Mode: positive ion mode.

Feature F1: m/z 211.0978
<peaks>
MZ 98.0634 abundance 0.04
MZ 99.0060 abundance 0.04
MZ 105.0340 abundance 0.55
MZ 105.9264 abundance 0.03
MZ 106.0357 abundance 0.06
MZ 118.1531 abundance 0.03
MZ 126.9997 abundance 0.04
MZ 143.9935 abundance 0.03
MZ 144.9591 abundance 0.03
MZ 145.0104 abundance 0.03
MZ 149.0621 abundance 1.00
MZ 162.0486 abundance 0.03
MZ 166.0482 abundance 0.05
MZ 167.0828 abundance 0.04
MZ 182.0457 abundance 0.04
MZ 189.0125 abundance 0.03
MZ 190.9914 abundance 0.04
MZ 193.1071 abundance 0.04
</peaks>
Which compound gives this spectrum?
Ion formula C11H15O4+; adduct and structure open. A better scan would help confirm this. Some main peaks are unassigned, so the spectrum may be mixed. RT 1.8 min.

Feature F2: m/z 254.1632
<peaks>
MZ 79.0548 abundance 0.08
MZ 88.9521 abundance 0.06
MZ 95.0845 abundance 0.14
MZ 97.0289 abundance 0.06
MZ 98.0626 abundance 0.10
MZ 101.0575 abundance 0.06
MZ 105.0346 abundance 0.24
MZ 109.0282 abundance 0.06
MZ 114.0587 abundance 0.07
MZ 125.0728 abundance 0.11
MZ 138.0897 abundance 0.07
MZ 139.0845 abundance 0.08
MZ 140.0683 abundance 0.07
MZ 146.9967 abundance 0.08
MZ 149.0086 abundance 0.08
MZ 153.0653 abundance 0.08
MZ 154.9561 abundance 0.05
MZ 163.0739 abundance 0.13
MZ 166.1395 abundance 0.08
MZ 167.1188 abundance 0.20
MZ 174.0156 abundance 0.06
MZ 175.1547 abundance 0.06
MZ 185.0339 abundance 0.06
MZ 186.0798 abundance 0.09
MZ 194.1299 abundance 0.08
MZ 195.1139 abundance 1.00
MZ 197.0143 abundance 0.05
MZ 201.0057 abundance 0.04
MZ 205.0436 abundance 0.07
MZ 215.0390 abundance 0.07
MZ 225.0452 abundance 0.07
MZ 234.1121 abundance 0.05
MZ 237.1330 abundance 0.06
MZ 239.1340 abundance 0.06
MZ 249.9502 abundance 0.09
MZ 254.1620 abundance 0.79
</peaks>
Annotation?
Ion formula probably C11H20N5O2+. A better scan would help confirm this. RT 1.8 min.
Peak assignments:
- 79.0548 C6H7+
- 97.0289 C5H5O2+
- 105.0346 C7H5O+
- 109.0282 C6H5O2+
- 163.0739 C8H9N3O+•
- 167.1188 C9H15N2O+
- 194.1299 C10H16N3O+
- 195.1139 C10H15N2O2+
- 254.1620 precursor
Possible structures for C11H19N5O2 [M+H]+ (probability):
- Verpacamide A, NC(N)=NCCCC1NC(=O)C2CCCN2C1=O, p=0.24
- other, p=0.76

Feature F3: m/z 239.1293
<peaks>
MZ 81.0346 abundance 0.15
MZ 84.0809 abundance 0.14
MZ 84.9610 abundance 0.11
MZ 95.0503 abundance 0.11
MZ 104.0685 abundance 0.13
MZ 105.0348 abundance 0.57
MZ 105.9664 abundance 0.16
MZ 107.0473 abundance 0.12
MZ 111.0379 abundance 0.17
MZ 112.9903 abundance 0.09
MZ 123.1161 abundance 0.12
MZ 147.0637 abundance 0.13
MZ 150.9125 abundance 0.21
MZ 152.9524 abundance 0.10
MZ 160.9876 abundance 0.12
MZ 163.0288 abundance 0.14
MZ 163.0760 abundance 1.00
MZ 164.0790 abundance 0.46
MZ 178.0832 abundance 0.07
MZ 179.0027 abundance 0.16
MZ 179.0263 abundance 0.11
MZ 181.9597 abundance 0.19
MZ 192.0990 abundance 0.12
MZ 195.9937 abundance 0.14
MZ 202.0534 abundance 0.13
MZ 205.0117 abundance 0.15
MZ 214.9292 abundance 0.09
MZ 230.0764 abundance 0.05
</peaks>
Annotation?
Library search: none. Formula: undetermined. Low-mass fragments fit 95.0503 C6H7O+, 84.0809 C5H10N+, 81.0346 C5H5O+. RT 1.8 min.

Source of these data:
Organism or sample type: Homo sapiens
Instrument: maXis
Sample metadata: extract: ethanol extraction; recent antibiotic use: <1 month; material: stool; clinical group: rotavirus vaccine non-responder
Project: CMI - UVA Fecal Metabolomics 10.11.2018
